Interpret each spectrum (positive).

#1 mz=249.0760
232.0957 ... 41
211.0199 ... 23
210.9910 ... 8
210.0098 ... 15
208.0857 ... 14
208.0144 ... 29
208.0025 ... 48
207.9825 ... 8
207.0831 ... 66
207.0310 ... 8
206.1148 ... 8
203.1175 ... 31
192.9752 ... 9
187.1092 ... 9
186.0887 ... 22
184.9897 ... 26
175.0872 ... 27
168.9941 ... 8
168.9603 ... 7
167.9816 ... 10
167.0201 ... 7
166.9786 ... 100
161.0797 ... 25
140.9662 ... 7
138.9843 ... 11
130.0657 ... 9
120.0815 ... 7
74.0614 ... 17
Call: Fragments with one fitting formula: 130.0657 C9H8N+. Elutes at 2.2 min.

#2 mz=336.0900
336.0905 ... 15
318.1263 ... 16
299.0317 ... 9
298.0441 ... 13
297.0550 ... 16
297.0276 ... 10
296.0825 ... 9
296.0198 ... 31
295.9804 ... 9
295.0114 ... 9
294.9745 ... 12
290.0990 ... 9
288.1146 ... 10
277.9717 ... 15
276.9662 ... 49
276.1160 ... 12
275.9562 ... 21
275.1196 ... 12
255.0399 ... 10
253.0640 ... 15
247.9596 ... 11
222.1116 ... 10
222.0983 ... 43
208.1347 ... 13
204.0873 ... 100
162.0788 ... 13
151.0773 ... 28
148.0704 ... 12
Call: Not annotated. Elutes at 2.3 min.

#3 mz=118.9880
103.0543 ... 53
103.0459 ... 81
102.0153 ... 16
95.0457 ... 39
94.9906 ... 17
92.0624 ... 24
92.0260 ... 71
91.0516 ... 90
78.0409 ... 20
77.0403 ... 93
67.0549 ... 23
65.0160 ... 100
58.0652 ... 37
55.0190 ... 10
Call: Not annotated. Elutes at 2.2 min.

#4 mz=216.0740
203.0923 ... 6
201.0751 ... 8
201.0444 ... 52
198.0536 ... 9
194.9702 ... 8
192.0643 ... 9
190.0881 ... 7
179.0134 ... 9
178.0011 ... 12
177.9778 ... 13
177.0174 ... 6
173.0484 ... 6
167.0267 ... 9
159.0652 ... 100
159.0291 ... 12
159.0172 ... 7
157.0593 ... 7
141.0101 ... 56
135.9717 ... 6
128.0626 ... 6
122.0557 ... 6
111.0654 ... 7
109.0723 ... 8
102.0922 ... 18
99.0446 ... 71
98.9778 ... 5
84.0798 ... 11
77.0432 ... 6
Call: Fragments with one fitting formula: 99.0446 C5H7O2+. Elutes at 2.3 min.

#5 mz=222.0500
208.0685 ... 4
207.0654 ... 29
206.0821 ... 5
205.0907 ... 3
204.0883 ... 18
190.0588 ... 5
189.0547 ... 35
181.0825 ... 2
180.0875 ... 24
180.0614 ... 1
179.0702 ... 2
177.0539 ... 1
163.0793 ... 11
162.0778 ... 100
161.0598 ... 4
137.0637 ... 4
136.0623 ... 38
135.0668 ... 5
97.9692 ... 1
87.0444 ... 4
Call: Not annotated. Elutes at 2.2 min.

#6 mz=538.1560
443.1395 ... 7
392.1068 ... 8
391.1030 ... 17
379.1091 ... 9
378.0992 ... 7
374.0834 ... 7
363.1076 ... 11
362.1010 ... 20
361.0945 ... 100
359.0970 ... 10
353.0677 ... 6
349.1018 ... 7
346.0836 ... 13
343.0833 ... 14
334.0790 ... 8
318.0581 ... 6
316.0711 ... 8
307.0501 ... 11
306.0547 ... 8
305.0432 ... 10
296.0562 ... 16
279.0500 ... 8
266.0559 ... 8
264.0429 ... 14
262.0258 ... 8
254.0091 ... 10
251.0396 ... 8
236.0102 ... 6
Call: Ion formula probably C24H28NO13+. Elutes at 2.3 min.

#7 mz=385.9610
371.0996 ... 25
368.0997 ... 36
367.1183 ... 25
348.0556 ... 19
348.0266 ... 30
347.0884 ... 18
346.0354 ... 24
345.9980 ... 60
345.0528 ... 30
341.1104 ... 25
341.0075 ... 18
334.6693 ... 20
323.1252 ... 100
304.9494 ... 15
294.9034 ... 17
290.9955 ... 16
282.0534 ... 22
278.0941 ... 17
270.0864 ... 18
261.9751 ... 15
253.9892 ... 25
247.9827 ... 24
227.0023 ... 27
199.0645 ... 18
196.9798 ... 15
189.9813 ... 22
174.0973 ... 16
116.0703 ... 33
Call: Fragments with one fitting formula: 116.0703 C5H10NO2+. Elutes at 2.2 min.

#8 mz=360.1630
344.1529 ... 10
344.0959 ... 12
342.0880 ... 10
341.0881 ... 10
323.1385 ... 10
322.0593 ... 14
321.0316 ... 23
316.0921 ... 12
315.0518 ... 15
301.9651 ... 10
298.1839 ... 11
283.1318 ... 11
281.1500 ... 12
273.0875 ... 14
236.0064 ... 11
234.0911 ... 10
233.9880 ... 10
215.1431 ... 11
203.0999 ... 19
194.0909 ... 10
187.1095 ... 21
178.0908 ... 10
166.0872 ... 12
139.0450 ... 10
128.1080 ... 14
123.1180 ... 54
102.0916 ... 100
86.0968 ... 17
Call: Fragments with one fitting formula: 166.0872 C9H12NO2+, 128.1080 C7H14NO+, 102.0916 C5H12NO+, 86.0968 C5H12N+. Possible markers: 86.0968 (leucine or isoleucine immonium). Elutes at 2.2 min.

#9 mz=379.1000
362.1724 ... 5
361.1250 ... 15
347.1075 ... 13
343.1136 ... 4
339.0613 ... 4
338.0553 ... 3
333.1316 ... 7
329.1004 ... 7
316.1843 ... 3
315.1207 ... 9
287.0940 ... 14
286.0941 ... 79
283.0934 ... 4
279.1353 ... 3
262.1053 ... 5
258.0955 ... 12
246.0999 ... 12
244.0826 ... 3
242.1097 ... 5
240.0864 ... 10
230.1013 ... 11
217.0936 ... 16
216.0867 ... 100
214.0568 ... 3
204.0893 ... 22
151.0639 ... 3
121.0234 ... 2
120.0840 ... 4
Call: Unknown. Elutes at 2.2 min.

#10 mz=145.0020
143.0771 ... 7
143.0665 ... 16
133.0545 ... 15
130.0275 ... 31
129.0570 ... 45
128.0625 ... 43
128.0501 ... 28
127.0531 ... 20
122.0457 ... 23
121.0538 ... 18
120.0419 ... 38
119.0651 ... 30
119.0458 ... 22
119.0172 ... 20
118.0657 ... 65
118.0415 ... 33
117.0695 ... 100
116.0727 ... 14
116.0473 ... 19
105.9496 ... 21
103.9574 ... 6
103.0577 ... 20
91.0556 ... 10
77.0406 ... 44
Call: No annotation. Elutes at 2.3 min.

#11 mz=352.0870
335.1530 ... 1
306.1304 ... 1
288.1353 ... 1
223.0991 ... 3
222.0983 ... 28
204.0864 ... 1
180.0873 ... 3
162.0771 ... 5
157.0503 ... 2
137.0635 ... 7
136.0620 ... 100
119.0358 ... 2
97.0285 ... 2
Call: Tentative formulas, best first: C17H14N5O2S+, score 0.39. Fragments with one fitting formula: 136.0620 C5H6N5+. Possible markers: 136.0620 (protonated adenine). Elutes at 2.4 min.

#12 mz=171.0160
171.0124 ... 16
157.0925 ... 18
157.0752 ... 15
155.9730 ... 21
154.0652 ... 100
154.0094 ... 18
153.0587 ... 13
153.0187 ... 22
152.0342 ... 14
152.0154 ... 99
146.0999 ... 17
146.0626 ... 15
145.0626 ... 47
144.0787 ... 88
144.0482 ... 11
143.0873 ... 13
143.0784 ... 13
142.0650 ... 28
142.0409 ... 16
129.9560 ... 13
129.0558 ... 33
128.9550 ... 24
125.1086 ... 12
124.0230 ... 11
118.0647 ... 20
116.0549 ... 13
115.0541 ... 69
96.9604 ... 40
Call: Unknown. Elutes at 2.4 min.

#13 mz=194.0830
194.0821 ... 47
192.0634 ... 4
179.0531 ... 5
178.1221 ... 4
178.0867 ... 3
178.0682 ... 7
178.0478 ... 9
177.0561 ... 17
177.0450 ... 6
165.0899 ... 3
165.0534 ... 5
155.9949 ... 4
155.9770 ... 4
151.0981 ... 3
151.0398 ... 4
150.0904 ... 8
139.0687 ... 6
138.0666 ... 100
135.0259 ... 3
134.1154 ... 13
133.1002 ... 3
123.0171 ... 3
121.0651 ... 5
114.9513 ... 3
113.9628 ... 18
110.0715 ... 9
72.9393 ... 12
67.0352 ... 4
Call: Precursor loses NH3 to 177.0561. Elutes at 2.3 min.

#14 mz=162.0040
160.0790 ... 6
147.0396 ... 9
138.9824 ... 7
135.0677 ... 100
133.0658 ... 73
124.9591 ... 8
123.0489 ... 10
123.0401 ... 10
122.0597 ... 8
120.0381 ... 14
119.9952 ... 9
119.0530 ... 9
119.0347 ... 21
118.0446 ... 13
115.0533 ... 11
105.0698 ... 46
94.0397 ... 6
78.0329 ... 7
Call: Unknown. Elutes at 2.2 min.

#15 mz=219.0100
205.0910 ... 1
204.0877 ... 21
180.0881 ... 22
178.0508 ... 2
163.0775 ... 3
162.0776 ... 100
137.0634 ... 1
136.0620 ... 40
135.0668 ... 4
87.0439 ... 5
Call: Unassigned. Elutes at 2.3 min.

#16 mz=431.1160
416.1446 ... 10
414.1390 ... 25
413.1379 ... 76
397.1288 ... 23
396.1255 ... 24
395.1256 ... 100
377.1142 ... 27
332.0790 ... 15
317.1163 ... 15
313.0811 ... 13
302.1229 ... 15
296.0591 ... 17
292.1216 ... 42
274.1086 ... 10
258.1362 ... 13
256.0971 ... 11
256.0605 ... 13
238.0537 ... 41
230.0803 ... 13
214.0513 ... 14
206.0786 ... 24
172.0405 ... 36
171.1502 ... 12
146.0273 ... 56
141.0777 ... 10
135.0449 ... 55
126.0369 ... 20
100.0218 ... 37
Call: Precursor loses H2S to 397.1288. Fragments with one fitting formula: 171.1502 C9H19N2O+. Elutes at 2.4 min.

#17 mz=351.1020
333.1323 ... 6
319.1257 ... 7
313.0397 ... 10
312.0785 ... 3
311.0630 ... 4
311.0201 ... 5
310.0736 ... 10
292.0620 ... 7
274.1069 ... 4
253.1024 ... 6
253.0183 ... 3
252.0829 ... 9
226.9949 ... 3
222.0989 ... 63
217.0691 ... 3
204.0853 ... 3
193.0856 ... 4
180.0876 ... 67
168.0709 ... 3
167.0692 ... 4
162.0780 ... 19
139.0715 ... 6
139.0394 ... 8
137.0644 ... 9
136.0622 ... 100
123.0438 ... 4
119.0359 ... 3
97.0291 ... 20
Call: Fragments with one fitting formula: 139.0394 C7H7O3+, 136.0622 C5H6N5+, 97.0291 C5H5O2+. Possible markers: 136.0622 (protonated adenine). Elutes at 2.2 min.

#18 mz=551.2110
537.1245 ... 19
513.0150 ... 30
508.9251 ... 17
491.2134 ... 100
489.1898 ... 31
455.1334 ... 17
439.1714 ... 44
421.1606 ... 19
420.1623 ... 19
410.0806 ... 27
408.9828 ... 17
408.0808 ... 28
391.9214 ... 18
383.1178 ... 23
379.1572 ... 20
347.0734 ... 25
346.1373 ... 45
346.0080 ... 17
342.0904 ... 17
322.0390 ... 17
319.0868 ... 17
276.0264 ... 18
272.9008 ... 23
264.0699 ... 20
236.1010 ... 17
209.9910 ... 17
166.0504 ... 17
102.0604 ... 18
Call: Tentative formulas, best first: C23H39N2O9S2+, score 0.21. Elutes at 2.3 min.

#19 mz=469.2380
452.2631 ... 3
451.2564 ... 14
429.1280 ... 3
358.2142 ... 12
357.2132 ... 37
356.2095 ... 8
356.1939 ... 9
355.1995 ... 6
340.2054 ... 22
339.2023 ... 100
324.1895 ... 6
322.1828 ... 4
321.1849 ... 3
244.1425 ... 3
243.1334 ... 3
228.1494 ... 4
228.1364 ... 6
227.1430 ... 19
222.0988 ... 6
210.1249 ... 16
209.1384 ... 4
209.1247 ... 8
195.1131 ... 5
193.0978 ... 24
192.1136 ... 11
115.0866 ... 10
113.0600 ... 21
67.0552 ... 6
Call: Tentative formulas, best first: C23H37N2O6S+, score 0.15. Fragments with one fitting formula: 115.0866 C5H11N2O+, 113.0600 C6H9O2+. Elutes at 2.3 min.

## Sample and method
Sample origin: Lecanicillium psalliotae
Mass spectrometer: Xevo TQ MS
Strain: H35
Medium: oats
Project: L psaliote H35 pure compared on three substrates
